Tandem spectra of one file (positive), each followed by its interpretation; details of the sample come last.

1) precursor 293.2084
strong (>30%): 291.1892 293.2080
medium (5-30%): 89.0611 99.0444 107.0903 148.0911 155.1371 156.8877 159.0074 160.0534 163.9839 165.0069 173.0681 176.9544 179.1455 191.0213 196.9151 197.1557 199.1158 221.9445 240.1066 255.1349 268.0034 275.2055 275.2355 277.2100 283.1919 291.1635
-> By mass alone: 89.0611 C4H9O2+. Retention time: 6.4 min.

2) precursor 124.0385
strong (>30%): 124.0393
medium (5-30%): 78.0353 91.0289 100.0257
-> Ion formula probably C6H6NO2+. Retention time: 6.5 min.

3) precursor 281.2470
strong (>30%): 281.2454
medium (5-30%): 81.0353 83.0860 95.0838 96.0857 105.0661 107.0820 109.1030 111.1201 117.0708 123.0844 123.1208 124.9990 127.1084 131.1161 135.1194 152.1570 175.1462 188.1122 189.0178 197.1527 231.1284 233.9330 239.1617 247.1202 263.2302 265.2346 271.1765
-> Ion formula probably C18H33O2+. Retention time: 6.6 min.

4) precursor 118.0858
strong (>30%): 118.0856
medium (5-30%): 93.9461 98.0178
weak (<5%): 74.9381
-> Ion formula probably C5H12NO2+. Retention time: 6.7 min.

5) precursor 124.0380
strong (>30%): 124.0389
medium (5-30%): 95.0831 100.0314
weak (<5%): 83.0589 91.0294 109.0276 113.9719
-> Ion formula probably C6H6NO2+. This scan alone may not settle the call. Retention time: 6.9 min.

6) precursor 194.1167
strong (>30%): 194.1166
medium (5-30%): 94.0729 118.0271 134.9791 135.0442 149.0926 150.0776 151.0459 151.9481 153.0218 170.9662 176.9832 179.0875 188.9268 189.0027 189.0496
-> The ion is C11H16NO2+. This scan alone may not settle the call. Retention time: 6.9 min.

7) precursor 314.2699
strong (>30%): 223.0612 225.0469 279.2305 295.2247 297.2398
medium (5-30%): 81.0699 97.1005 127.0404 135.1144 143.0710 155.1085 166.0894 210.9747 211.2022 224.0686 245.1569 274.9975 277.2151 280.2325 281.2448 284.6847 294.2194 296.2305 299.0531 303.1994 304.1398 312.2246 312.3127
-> Ion formula probably C18H36NO3+. Much of the strong signal is not assigned to this ion. Retention time: 7.0 min.

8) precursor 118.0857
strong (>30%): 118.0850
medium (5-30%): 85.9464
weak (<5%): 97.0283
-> Ion formula probably C5H12NO2+. This scan alone may not settle the call. Retention time: 7.1 min.

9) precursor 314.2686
strong (>30%): 279.2303 [C18H31O2+ loss of H2O + NH3] 297.2394 [C18H33O3+ loss of NH3]
medium (5-30%): 93.0692 [C7H9+] 95.0844 [C7H11+] 97.1025 [C7H13+] 100.1193 121.1020 [C9H13+ loss of C9H23NO3] 135.1155 [C10H15+ loss of C8H21NO3] 139.1099 [C9H15O+ loss of C9H21NO2] 142.1254 151.0814 152.0934 166.1361 171.0007 183.1484 198.8529 215.9570 255.2388 261.2284 263.2409 271.1220 277.2152 280.2425 281.2481 289.9894 295.2308 298.2514 304.2882
-> Ion formula probably C18H36NO3+. Retention time: 7.1 min.
Structure candidates for C18H32O3 [M+NH4]+, most likely first: Rhizobialide, CCCCCCC(=O)CCCCCCCC1CCC(=O)O1: 9% | 3-oxo-2-pentyl-cyclopentaneoctanoic acid, CCCCCC1C(=O)CCC1CCCCCCCC(=O)O: 3% | other: 88%

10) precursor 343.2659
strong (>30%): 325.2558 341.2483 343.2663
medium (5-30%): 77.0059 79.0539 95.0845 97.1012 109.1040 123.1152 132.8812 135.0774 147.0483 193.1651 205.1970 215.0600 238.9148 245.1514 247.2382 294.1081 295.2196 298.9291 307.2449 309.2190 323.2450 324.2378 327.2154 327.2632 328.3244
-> Neutral losses: H2O to 325.2558. By mass alone: 97.1012 C7H13+. Retention time: 7.2 min.

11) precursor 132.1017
strong (>30%): 86.0973 [C5H12N+ loss of CH2O2] 132.1021 [C6H14NO2+ (precursor)]
medium (5-30%): 87.0484 89.0024 91.0546 97.0089 98.0198 110.9773 111.0214 113.9614 115.9644 121.0306
-> Tentatively Leucine, CC(C)CC(N)C(=O)O or a related isomer (C6H13NO2, [M+H]+). This scan alone may not settle the call. Retention time: 7.4 min.
Structure candidates for C6H13NO2 [M+H]+, most likely first: Leucine, CC(C)CC(N)C(=O)O: 59% | Isoleucine, CCC(C)C(N)C(=O)O: 5% | other: 36%

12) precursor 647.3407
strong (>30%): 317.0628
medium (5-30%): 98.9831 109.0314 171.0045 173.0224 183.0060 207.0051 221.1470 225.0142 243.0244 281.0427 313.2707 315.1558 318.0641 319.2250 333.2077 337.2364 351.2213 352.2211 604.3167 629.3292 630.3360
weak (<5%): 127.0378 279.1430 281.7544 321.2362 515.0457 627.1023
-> Tentative formulas, best first: C28H56O14P+, score 0.48; C33H52NaO11+, score 0.15. Neutral losses: H2O to 629.3292. Retention time: 7.5 min.

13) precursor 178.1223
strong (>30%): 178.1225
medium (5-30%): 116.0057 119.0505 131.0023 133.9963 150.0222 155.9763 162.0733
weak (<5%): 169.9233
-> The ion is C11H16NO+. This scan alone may not settle the call. Retention time: 7.6 min.

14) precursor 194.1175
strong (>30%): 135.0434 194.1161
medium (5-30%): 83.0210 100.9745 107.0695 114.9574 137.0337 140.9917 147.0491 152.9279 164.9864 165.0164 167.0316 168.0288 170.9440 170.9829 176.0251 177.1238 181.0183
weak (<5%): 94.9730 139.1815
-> Ion formula probably C11H16NO2+. Retention time: 7.6 min.

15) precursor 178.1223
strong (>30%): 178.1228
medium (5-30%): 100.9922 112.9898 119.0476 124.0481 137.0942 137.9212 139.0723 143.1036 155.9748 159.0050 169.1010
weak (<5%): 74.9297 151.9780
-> Ion formula probably C11H16NO+. This scan alone may not settle the call. Retention time: 7.7 min.

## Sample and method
Instrument: maXis
Run details: run type: blank
Study: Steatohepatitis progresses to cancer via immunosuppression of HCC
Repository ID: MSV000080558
